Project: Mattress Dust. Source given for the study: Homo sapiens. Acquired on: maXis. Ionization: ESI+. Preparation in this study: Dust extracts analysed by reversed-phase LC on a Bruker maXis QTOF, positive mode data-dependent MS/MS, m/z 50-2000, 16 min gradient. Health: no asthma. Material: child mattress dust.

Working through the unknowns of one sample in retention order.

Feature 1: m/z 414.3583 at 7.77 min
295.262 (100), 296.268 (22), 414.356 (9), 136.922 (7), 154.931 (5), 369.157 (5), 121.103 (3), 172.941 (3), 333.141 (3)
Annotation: Best ion formula, uncertain: C24H48NO4+.
Fragment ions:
414.356 = C24H48NO4+ precursor
295.262 = C19H35O2+
Chance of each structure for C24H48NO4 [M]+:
2-(3-acetyloxyheptadecanoyloxy)ethyl-trimethylazanium, CCCCCCCCCCCCCCC(CC(=O)OCC[N+](C)(C)C)OC(C)=O: 12%
other: 88%

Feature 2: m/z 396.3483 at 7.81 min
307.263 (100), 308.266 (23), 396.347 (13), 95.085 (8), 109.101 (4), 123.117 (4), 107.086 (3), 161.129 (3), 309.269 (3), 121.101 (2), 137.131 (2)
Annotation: Best ion formula, uncertain: C24H46NO3+.
Fragment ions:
396.347 = C24H46NO3+ precursor
307.263 = C20H35O2+
109.101 = C8H13+
95.085 = C7H11+
Chance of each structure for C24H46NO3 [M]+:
CCCCCC=CCC=CCCCCCCCC(=O)OCC[N+](C)(C)CCO (in silico): 16%
other: 84%

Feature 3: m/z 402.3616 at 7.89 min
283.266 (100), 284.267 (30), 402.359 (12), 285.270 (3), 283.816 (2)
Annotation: Best ion formula, uncertain: C23H48NO4+.
Fragment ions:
402.359 = C23H48NO4+ precursor
283.266 = C18H35O2+
Chance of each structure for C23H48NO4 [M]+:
2-hexadecanoyloxyethyl-bis(2-hydroxyethyl)-methylazanium, CCCCCCCCCCCCCCCC(=O)OCC[N+](C)(CCO)CCO: 47%
other: 53%

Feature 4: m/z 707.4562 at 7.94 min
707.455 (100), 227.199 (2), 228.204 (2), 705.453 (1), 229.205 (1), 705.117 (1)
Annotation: Best ion formula, uncertain: C34H68NaO13+. A better scan would help confirm this.

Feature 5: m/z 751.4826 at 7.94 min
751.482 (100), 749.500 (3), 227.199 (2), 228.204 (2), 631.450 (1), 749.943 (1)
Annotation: The ion is C36H72NaO14+. This ion alone may not settle the call.

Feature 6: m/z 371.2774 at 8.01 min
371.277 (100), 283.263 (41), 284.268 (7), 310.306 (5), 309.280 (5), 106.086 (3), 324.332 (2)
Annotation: Low-mass fragments fit 106.086 C4H12NO2+. Formula candidates: C21H39O5+ (score 0.34, explains 67%). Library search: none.

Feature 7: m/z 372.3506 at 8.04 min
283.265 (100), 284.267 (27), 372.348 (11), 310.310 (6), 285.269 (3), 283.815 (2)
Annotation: [M]+ of C22H46NO3; a weak lead is 2-hexadecanoyloxyethyl-(2-hydroxyethyl)-dimethylazanium, CCCCCCCCCCCCCCCC(=O)OCC[N+](C)(C)CCO or something close to it. Likely class: Organonitrogen compounds.
Fragment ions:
372.348 = C22H46NO3+ precursor
310.310 = C20H40NO+
283.265 = C18H35O2+
Chance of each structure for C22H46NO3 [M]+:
2-hexadecanoyloxyethyl-(2-hydroxyethyl)-dimethylazanium, CCCCCCCCCCCCCCCC(=O)OCC[N+](C)(C)CCO: 63%
other: 37%

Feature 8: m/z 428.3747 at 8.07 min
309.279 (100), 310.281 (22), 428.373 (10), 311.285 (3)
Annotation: [M]+ of C25H50NO4; a weak lead is CCCCCCCCC=CCCCCCCCC(=O)OCC[N+](C)(CCO)CCO or something close to it.
Fragment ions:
428.373 = C25H50NO4+ precursor
309.279 = C20H37O2+
Chance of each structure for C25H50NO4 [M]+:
CCCCCCCCC=CCCCCCCCC(=O)OCC[N+](C)(CCO)CCO: 59%
other: 41%

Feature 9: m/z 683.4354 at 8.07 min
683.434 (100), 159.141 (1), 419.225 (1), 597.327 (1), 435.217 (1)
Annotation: Best ion formula, uncertain: C37H63O11+. A better scan would help confirm this.
Fragment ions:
683.434 = C37H63O11+ precursor
597.327 = C31H49O11+
435.217 = C20H35O10+
419.225 = C20H35O9+

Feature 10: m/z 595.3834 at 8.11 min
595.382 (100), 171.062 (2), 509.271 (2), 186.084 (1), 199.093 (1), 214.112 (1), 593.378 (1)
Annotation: Best ion formula, uncertain: C33H55O9+. A better scan would help confirm this.

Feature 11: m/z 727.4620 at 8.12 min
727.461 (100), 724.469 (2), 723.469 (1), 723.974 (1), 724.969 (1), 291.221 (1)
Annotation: The ion is C37H68NaO12+. This ion alone may not settle the call.

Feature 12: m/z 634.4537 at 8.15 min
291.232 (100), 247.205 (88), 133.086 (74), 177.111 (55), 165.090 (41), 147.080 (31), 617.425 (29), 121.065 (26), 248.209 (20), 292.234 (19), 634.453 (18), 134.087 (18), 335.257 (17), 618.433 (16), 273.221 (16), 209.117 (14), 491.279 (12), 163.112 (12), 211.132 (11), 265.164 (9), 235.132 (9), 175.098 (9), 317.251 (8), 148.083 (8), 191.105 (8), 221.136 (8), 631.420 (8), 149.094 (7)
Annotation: [M+NH4]+ of C33H60O10; best candidate, uncertain: Nonoxynol-9, CCCCCCCCCc1ccc(OCCOCCOCCOCCOCCOCCOCCOCCOCCO)cc1. Likely class: Phenol ethers.
Fragment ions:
634.453 = C33H64NO10+ precursor
617.425 = C33H61O10+
491.279 = C24H43O10+
335.257 = C21H35O3+
317.251 = C21H33O2+
291.232 = C19H31O2+
273.221 = C19H29O+
265.164 = C12H25O6+
247.205 = C17H27O+
235.132 = C14H19O3+
221.136 = C10H21O5+
211.132 = C12H19O3+
209.117 = C12H17O3+
191.105 = C12H15O2+
175.098 = C8H15O4+
165.090 = C10H13O2+
163.112 = C11H15O+
149.094 = C10H13O+
147.080 = C10H11O+
133.086 = C6H13O3+
121.065 = C8H9O+
Chance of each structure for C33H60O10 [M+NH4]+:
Nonoxynol-9, CCCCCCCCCc1ccc(OCCOCCOCCOCCOCCOCCOCCOCCOCCO)cc1: 53%
CCC(C)CCC(CC)c1ccc(OCCOCCOCCOCCOCCOCCOCCOCCOCCO)cc1: 7%
CCC(C)CC(C)(CC)c1ccc(OCCOCCOCCOCCOCCOCCOCCOCCOCCO)cc1: 6%
CCCCCCC(C)(C)c1ccc(OCCOCCOCCOCCOCCOCCOCCOCCOCCO)cc1: 5%
other: 29%

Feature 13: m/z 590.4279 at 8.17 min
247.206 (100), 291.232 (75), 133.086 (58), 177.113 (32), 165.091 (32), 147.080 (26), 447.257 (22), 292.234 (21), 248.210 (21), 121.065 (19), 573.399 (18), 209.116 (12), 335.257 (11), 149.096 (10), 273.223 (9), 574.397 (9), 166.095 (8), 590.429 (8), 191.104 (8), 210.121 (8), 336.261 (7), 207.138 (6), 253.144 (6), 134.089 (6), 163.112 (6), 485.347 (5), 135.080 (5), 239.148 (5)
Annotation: [M+NH4]+ of C31H56O9; a weak lead is CCCCCCCCCc1ccc(OCCOCCOCCOCCOCCOCCOCCOCCO)cc1 or something close to it. Likely class: Benzene and substituted derivatives.
Fragment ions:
590.429 = C31H60NO9+ precursor
574.397 = C30H56NO9+
573.399 = C31H57O9+
485.347 = C27H49O7+
447.257 = C22H39O9+
291.232 = C19H31O2+
273.223 = C19H29O+
253.144 = C14H21O4+
247.206 = C17H27O+
239.148 = C10H23O6+
209.116 = C12H17O3+
207.138 = C13H19O2+
191.104 = C12H15O2+
165.091 = C10H13O2+
163.112 = C11H15O+
149.096 = C10H13O+
147.080 = C10H11O+
135.080 = C9H11O+
121.065 = C8H9O+
Chance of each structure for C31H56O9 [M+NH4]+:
CCCCCCC(C)(C)c1ccc(OCCOCCOCCOCCOCCOCCOCCOCCO)cc1: 19%
CCCCCCCCCc1ccc(OCCOCCOCCOCCOCCOCCOCCOCCO)cc1: 19%
other: 62%

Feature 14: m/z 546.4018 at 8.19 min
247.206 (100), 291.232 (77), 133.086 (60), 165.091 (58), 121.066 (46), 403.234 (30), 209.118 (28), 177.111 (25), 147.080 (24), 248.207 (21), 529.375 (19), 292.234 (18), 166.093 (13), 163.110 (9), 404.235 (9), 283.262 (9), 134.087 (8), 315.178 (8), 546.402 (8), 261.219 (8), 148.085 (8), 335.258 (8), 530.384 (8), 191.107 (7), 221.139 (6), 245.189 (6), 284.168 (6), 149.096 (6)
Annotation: [M+NH4]+ of C29H52O8; a weak lead is CCCCCCCCCc1ccc(OCCOCCOCCOCCOCCOCCOCCO)cc1 or something close to it.
Fragment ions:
546.402 = C29H56NO8+ precursor
529.375 = C29H53O8+
403.234 = C20H35O8+
315.178 = C16H27O6+
291.232 = C19H31O2+
284.168 = C11H26NO7+
283.262 = C18H35O2+
261.219 = C18H29O+
247.206 = C17H27O+
245.189 = C17H25O+
209.118 = C12H17O3+
191.107 = C12H15O2+
165.091 = C10H13O2+
163.110 = C11H15O+
149.096 = C10H13O+
147.080 = C10H11O+
121.066 = C8H9O+
Chance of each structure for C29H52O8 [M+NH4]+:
CCCCCCCCCc1ccc(OCCOCCOCCOCCOCCOCCOCCO)cc1: 21%
CCCCCCC(C)(C)c1ccc(OCCOCCOCCOCCOCCOCCOCCO)cc1: 17%
other: 62%

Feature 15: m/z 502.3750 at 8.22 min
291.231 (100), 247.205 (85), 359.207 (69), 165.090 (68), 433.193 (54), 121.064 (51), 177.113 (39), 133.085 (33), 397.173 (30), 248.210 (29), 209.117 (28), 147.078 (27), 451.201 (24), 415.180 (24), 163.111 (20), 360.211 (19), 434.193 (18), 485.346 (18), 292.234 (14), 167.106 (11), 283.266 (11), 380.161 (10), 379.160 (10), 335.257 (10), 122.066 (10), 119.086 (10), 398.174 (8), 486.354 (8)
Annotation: Ion C27H52NO7+, likely [M+NH4]+ of C27H48O7; structure open. Likely class: Benzene and substituted derivatives.
Fragment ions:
485.346 = C27H49O7+
359.207 = C18H31O7+
247.205 = C17H27O+
209.117 = C12H17O3+
167.106 = C10H15O2+
165.090 = C10H13O2+
163.111 = C11H15O+
121.064 = C8H9O+
119.086 = C9H11+
Chance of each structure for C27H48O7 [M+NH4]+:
CCCCCCC(C)(C)c1ccc(OCCOCCOCCOCCOCCOCCO)cc1: 24%
CCCCCCCCCc1ccc(OCCOCCOCCOCCOCCOCCO)cc1: 22%
CCCCCCCCCc1ccccc1OCCOCCOCCOCCOCCOCCO: 4%
other: 50%

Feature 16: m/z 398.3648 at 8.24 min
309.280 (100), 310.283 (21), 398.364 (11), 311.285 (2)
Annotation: [M]+ of C24H48NO3; a weak lead is CCCCCCCCC=CCCCCCCCC(=O)OCC[N+](C)(C)CCO or something close to it. Likely class: Fatty Acyls.
Fragment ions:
398.364 = C24H48NO3+ precursor
309.280 = C20H37O2+
Chance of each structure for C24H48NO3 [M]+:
CCCCCCCCC=CCCCCCCCC(=O)OCC[N+](C)(C)CCO: 58%
other: 42%

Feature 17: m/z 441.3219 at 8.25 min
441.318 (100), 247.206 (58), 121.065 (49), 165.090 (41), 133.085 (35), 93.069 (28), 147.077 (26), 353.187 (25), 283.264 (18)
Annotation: [M+H]+ of C25H44O6; a weak lead is CCCCCCCCCc1ccc(OCCOCCOCCOCCOCCO)cc1 or something close to it. Likely class: Phenol ethers.
Fragment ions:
441.318 = C25H45O6+ precursor
283.264 = C18H35O2+
247.206 = C17H27O+
165.090 = C10H13O2+
121.065 = C8H9O+
93.069 = C7H9+
Chance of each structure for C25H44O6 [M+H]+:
CCCCCCCCCc1ccc(OCCOCCOCCOCCOCCO)cc1: 21%
CCCCCCC(C)(C)c1ccc(OCCOCCOCCOCCOCCO)cc1: 9%
CCC(C)CCC(CC)c1ccc(OCCOCCOCCOCCOCCO)cc1: 4%
other: 66%

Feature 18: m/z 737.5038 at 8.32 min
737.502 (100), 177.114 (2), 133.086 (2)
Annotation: The ion is C36H74NaO13+. This ion alone may not settle the call.

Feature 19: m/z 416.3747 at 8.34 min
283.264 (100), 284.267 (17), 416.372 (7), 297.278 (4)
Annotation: Best ion formula, uncertain: C24H50NO4+.
Fragment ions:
416.372 = C24H50NO4+ precursor
297.278 = C19H37O2+
283.264 = C18H35O2+
